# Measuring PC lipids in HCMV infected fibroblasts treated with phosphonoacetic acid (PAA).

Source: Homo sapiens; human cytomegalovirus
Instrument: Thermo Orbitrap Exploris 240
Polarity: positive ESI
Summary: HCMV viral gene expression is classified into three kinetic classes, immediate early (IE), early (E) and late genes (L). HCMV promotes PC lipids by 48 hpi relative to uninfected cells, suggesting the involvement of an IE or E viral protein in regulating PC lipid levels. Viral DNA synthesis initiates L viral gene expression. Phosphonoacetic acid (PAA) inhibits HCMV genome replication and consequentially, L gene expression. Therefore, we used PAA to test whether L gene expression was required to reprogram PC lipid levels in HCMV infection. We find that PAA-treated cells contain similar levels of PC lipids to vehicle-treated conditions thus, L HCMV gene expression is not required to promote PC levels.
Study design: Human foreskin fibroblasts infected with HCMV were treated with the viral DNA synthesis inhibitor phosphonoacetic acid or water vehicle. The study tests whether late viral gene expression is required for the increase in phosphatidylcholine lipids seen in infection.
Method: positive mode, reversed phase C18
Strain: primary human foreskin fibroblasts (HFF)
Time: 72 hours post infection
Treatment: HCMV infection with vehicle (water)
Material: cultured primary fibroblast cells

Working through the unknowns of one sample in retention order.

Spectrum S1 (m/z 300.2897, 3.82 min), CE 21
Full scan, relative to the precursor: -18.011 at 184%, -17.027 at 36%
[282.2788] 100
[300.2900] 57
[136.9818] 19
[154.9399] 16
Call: Likely formula C18H37NO2 ([M+H]+, ion C18H38NO2+). (p = 0.79).
Annotated peaks: 282.2788 C18H36NO+; 300.2900 precursor

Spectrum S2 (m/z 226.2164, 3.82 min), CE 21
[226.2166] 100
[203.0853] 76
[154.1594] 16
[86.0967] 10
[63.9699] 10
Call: Best ion formula, uncertain: C14H28NO+. A better scan would help confirm this. The spectrum may be mixed.

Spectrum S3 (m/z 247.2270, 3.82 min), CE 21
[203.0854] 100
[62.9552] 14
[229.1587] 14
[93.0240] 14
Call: Composition C14H31O3+; not identified further. A better scan would help confirm this. Much of the strong signal is not assigned to this ion.

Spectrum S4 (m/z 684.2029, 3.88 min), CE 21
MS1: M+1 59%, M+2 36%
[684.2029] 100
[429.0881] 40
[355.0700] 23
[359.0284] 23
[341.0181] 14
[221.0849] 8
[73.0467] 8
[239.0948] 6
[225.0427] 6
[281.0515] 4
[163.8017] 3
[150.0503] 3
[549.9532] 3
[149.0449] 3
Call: Reads as siloxane background ion. (p = 0.95)

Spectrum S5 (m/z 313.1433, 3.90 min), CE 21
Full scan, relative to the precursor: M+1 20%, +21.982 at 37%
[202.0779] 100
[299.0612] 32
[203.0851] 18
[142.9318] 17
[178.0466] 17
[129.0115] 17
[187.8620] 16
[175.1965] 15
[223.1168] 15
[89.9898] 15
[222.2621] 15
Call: Best ion formula, uncertain: C19H21O4+. A better scan would help confirm this. Much of the strong signal is not assigned to this ion.

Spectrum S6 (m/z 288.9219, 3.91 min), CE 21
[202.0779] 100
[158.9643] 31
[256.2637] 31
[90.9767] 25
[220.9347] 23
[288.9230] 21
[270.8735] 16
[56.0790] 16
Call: Reads as inorganic or metal-containing ion. (p = 0.80)

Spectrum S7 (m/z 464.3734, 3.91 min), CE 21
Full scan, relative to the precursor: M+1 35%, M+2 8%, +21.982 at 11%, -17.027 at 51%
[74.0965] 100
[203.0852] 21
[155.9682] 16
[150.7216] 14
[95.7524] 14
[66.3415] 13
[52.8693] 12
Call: Best ion formula, uncertain: C28H50NO4+. (p = 0.83).
Annotated peaks: 74.0965 C4H12N+

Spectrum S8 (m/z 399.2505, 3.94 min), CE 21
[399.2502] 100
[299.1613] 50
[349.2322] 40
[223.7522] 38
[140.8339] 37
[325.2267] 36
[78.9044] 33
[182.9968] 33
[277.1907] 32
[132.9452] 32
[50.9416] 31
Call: Composition C18H40O7P+; not identified further. A better scan would help confirm this. Much of the strong signal is not assigned to this ion.

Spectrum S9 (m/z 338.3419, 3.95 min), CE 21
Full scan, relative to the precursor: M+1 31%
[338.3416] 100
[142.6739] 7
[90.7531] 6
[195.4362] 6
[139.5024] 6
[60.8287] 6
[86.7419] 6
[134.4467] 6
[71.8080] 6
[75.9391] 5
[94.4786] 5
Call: Best ion formula, uncertain: C22H44NO+. A better scan would help confirm this.

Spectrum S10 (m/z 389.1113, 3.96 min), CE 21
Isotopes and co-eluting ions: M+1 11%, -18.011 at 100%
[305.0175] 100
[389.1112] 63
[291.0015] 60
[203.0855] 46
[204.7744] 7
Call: Reads as metal adduct ion. (p = 0.75)

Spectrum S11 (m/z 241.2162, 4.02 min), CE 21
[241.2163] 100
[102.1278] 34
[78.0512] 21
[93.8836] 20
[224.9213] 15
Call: Best ion formula, uncertain: C15H29O2+. The spectrum may be mixed.

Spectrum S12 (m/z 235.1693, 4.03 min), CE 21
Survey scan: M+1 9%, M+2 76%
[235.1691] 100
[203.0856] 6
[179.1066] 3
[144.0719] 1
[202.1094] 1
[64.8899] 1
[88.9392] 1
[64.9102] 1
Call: Best ion formula, uncertain: C15H23O2+. A better scan would help confirm this.

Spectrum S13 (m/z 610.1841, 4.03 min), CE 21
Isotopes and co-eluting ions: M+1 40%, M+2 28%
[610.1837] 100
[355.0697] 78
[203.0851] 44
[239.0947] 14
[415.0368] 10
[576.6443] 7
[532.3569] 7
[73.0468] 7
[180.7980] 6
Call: Reads as siloxane background ion. A better scan would help confirm this. (p = 0.93)

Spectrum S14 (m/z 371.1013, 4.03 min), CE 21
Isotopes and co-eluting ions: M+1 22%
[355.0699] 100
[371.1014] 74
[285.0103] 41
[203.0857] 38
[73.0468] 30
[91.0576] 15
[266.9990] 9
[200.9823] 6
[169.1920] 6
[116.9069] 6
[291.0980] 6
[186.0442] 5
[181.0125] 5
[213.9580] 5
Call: Reads as siloxane background ion. (p = 0.95)

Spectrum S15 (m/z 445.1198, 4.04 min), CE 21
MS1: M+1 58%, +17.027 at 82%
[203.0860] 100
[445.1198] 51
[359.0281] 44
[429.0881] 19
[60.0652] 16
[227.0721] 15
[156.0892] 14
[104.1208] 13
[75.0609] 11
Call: Reads as siloxane background ion. A better scan would help confirm this. (p = 0.93)

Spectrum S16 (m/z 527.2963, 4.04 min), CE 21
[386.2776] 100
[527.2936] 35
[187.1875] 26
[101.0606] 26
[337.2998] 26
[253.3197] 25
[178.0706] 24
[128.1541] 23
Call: Best ion formula, uncertain: C27H45NO7P+. The selected precursor is its M+1 isotope peak.

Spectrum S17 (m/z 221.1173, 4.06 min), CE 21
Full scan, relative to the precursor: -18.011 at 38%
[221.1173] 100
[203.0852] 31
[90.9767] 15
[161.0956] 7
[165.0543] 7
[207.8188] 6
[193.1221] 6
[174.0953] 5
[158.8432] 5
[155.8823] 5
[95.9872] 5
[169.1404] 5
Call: Composition C13H17O3+; not identified further. A better scan would help confirm this.

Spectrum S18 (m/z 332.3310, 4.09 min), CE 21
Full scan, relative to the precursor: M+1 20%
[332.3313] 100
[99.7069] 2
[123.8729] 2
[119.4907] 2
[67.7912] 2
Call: Best ion formula, uncertain: C23H42N+. A better scan would help confirm this.

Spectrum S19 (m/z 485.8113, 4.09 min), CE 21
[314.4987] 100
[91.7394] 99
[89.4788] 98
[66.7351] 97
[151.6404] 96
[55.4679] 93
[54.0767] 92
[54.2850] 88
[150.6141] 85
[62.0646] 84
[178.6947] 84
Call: Reads as inorganic or metal-containing ion. A better scan would help confirm this. (p = 0.78)

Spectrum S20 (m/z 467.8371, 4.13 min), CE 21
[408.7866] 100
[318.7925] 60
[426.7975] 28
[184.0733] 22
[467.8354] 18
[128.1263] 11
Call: Reads as inorganic or metal-containing ion. (p = 0.80)

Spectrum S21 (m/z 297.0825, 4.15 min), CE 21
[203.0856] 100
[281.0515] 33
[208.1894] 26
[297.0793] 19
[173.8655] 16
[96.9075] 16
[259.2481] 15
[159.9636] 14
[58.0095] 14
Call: Reads as siloxane background ion. (p = 0.95) The spectrum may be mixed.

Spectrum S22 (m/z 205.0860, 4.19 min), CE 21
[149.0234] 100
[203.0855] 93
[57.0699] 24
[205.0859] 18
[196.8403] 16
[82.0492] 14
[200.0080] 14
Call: Best ion formula, uncertain: C12H13O3+.

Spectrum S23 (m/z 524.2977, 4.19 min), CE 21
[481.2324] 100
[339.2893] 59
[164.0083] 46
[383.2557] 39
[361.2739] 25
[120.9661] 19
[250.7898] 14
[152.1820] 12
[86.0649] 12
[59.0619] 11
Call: Best ion formula, uncertain: C24H47NO9P+. The spectrum may be mixed.

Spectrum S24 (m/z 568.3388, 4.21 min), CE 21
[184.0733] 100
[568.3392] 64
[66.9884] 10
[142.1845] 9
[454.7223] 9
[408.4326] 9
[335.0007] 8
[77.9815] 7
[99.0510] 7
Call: Tentatively the lipid LPC 22:6 (C30H50NO7P, [M+H]+). A better scan would help confirm this. (p = 0.61).
Annotated peaks: 184.0733 C5H15NO4P+; 568.3392 precursor

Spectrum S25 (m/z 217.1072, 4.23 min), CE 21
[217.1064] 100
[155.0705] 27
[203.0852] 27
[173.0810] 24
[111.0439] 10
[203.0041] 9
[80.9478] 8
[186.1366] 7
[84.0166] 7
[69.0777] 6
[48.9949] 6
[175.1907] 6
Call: Best ion formula, uncertain: C10H17O5+. A better scan would help confirm this.

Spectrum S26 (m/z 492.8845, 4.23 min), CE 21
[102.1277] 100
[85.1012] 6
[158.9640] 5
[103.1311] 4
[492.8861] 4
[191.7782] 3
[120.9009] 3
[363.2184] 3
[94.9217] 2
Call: Not annotated. The spectrum may be mixed.

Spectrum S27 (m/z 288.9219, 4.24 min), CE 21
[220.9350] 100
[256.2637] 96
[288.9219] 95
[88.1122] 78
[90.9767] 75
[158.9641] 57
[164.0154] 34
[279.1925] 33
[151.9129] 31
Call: Reads as inorganic or metal-containing ion. (p = 0.80)

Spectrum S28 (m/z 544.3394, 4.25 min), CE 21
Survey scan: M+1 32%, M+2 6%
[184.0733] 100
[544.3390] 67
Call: Tentatively the lipid LPC 20:4 (C28H50NO7P, [M+H]+). (p = 0.54).
Annotated peaks: 184.0733 C5H15NO4P+; 544.3390 precursor

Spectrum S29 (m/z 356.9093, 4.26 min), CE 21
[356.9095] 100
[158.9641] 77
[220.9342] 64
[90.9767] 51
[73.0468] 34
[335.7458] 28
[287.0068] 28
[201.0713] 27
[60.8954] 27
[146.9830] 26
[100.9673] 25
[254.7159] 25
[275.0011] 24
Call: Reads as inorganic or metal-containing ion. (p = 0.65)
